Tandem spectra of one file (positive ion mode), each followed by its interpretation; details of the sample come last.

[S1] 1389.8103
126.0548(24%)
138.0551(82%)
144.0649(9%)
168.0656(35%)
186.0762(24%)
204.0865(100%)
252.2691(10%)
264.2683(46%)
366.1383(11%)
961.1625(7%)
Ion C66H121N2O28+, likely [M+H]+ of C66H120N2O28; structure open. Class: Sphingolipids. RT 517 s.
Fragment ions: 126.0548: C6H8NO2+ | 138.0551: C7H8NO2+ | 144.0649: C6H10NO3+ | 168.0656: C8H10NO3+ | 186.0762: C8H12NO4+ | 204.0865: C8H14NO5+ | 252.2691: C17H34N+ | 264.2683: C18H34N+ | 366.1383: C14H24NO10+

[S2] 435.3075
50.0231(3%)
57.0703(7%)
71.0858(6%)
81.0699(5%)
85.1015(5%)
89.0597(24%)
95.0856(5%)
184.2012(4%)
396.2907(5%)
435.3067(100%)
Best ion formula, uncertain: C24H44NaO5+. RT 519 s.
Possible structures for C24H44O5 [M+Na]+ (probability): CCCCCCCCCCCCCCCCC1(OC)C=CC(CC(=O)OC)OO1 0.43 | other 0.57
Fragment ions: 57.0703: C4H9+ | 71.0858: C5H11+ | 81.0699: C6H9+ | 85.1015: C6H13+ | 95.0856: C7H11+ | 435.3067: C24H44NaO5+ precursor

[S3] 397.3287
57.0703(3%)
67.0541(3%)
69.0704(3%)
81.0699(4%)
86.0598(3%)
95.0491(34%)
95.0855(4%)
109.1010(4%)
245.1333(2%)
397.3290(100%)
Best ion formula, uncertain: C22H46NaO4+. RT 519 s.
Possible structures for C22H46O4 [M+Na]+ (probability): 2-[2-(2-hexadecoxyethoxy)ethoxy]ethanol, CCCCCCCCCCCCCCCCOCCOCCOCCO 0.07 | 1-o-(2r-hydroxy-nonadecyl)-glycerol, CCCCCCCCCCCCCCCCCC(O)COCC(O)CO 0.07 | other 0.86
Fragment ions: 57.0703: C4H9+ | 67.0541: C5H7+ | 69.0704: C5H9+ | 81.0699: C6H9+ | 95.0491: C6H7O+ | 95.0855: C7H11+ | 109.1010: C8H13+ | 397.3290: C22H46NaO4+ precursor

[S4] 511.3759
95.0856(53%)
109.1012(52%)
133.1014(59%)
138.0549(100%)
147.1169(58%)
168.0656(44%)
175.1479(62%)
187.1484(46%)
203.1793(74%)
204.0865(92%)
Ion formula C33H51O4+; adduct and structure open. Class: Prenol lipids. RT 520 s.
Fragment ions: 95.0856: C7H11+ | 109.1012: C8H13+ | 133.1014: C10H13+ | 147.1169: C11H15+ | 175.1479: C13H19+ | 187.1484: C14H19+ | 203.1793: C15H23+

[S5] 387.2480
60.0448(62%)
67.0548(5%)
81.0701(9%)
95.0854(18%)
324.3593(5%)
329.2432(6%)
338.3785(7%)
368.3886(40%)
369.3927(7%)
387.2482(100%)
Ion C19H35N2O6+, likely [M+H]+ of C19H34N2O6; structure open. RT 528 s.
Possible structures for C19H34N2O6 [M+H]+ (probability): CCCCCCC(=O)NC(CO)C(=O)NC(CC(C)C)C(=O)C1(CO)CO1 0.29 | CCCCCCCCCC(=O)NC(CO)C(=O)NCC(=O)C(C)(C)C(=O)O 0.06 | other 0.65
Fragment ions: 60.0448: C2H6NO+ | 67.0548: C5H7+ | 81.0701: C6H9+ | 95.0854: C7H11+ | 329.2432: C17H33N2O4+ | 387.2482: C19H35N2O6+ precursor

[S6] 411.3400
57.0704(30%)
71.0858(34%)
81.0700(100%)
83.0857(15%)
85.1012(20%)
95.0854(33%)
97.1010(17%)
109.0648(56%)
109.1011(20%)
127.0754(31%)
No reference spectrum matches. Ranked ion formulas (unconfirmed): C24H47N2OS+ (score 0.10, explains 93%). Low-mass fragments fit 127.0754 C7H11O2+, 109.1011 C8H13+, 109.0648 C7H9O+, 97.1010 C7H13+, 95.0854 C7H11+, 85.1012 C6H13+, 83.0857 C6H11+, 81.0700 C6H9+, 71.0858 C5H11+, 57.0704 C4H9+. RT 521 s.

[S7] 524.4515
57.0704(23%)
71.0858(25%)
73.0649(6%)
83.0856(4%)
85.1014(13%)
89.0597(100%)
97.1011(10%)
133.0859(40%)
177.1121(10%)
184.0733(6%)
Tentatively CCCCCCCCCCCCCCCCOCCOCCOCCOCCOCCOCCO or a related isomer (C28H58O7, [M+NH4]+). RT 515 s.
Possible structures for C28H58O7 [M+NH4]+ (probability): CCCCCCCCCCCCCCCCOCCOCCOCCOCCOCCOCCO 0.65 | other 0.35
Fragment ions: 57.0704: C4H9+ | 71.0858: C5H11+ | 73.0649: C4H9O+ | 85.1014: C6H13+ | 97.1011: C7H13+

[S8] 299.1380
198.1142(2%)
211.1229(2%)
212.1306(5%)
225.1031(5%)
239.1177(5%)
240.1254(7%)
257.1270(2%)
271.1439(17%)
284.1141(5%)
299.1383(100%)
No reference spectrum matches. Ranked ion formulas (unconfirmed): C17H19N2O3+ (score 0.82, explains 69%). Top candidate: [M+H]+ of C17H18N2O3. Under C17H19N2O3+: fragment formulas: 271.1439 C16H19N2O2+, 239.1177 C15H15N2O+, 225.1031 C14H13N2O+, 211.1229 C14H15N2+. Mass differences fit CO to 271.1439, C2H2O to 257.1270, C2H4O2 to 239.1177. RT 531 s.

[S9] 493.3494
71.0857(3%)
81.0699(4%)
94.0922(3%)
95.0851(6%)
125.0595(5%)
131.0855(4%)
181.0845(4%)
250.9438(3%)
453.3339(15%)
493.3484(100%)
Ion C27H50NaO6+, likely [M+Na]+ of C27H50O6; structure open. RT 518 s.

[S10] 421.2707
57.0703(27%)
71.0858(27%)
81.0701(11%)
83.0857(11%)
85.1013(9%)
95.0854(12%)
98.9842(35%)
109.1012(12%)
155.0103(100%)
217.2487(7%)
Best ion formula, uncertain: C21H42O6P+. RT 524 s.
Possible structures for C21H41O6P [M+H]+ (probability): CPA(18:0/0:0), CCCCCCCCCCCCCCCCCC(=O)OCC1COP(=O)(O)O1 0.24 | other 0.76
Fragment ions: 57.0703: C4H9+ | 71.0858: C5H11+ | 81.0701: C6H9+ | 83.0857: C6H11+ | 85.1013: C6H13+ | 95.0854: C7H11+ | 98.9842: H4O4P+ | 109.1012: C8H13+ | 155.0103: C3H8O5P+

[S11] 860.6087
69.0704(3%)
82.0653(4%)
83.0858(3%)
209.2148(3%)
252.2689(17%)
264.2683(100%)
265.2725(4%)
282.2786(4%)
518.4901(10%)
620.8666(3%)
Tentatively the lipid Hex2Cer 34:2;O2 (C46H85NO13, [M+H]+). RT 516 s.
Fragment ions: 252.2689: C17H34N+ | 264.2683: C18H34N+

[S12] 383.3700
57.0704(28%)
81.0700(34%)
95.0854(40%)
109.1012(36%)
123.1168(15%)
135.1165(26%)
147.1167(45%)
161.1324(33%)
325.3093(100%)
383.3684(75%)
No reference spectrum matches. No confident formula. Low-mass fragments fit 161.1324 C12H17+, 147.1167 C11H15+, 135.1165 C10H15+, 123.1168 C9H15+, 109.1012 C8H13+, 95.0854 C7H11+, 81.0700 C6H9+, 57.0704 C4H9+. RT 520 s.

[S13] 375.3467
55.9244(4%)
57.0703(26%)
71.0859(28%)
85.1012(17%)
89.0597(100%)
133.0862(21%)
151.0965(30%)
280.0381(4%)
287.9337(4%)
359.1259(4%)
Tentatively 1-[2-[2-(2-butoxyethoxy)ethoxy]ethoxy]dodecane, CCCCCCCCCCCCOCCOCCOCCOCCCC or a related isomer (C22H46O4, [M+H]+). Class: Organooxygen compounds. RT 520 s.
Possible structures for C22H46O4 [M+H]+ (probability): 1-[2-[2-(2-butoxyethoxy)ethoxy]ethoxy]dodecane, CCCCCCCCCCCCOCCOCCOCCOCCCC 0.60 | 2-[2-(2-hexadecoxyethoxy)ethoxy]ethanol, CCCCCCCCCCCCCCCCOCCOCCOCCO 0.09 | other 0.31
Fragment ions: 57.0703: C4H9+ | 71.0859: C5H11+ | 85.1012: C6H13+ | 151.0965: C6H15O4+

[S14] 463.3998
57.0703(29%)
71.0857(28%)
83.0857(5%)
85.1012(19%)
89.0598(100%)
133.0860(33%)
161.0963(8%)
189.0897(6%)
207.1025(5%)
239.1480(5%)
Tentatively 2-[2-[2-[2-(2-hexadecoxyethoxy)ethoxy]ethoxy]ethoxy]ethanol, CCCCCCCCCCCCCCCCOCCOCCOCCOCCOCCO or a related isomer (C26H54O6, [M+H]+). Class: Organooxygen compounds. RT 518 s.
Possible structures for C26H54O6 [M+H]+ (probability): 2-[2-[2-[2-(2-hexadecoxyethoxy)ethoxy]ethoxy]ethoxy]ethanol, CCCCCCCCCCCCCCCCOCCOCCOCCOCCOCCO 0.38 | other 0.62
Fragment ions: 57.0703: C4H9+ | 71.0857: C5H11+ | 83.0857: C6H11+ | 85.1012: C6H13+ | 161.0963: C11H13O+ | 239.1480: C10H23O6+

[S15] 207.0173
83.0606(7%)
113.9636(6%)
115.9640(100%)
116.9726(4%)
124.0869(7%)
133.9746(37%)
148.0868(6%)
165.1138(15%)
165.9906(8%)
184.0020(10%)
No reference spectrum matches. No confident formula. Low-mass fragments fit 83.0606 C4H7N2+. RT 526 s.

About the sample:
Source: Homo sapiens
Acquired on: Q Exactive
Preparation in this study: Stool extracted with ethanol-water (9:1); reverse-phase C18 LC-MS/MS on a Q Exactive, positive electrospray mode, 5 uL injection.
Sample: extract: ethanol-water (9:1); treatment: sleep restriction/sleep loss; material: stool; time: visit 1; method: C18 reverse phase, positive mode, Q Exactive
Data set: ONR Primary - Stool
Accession: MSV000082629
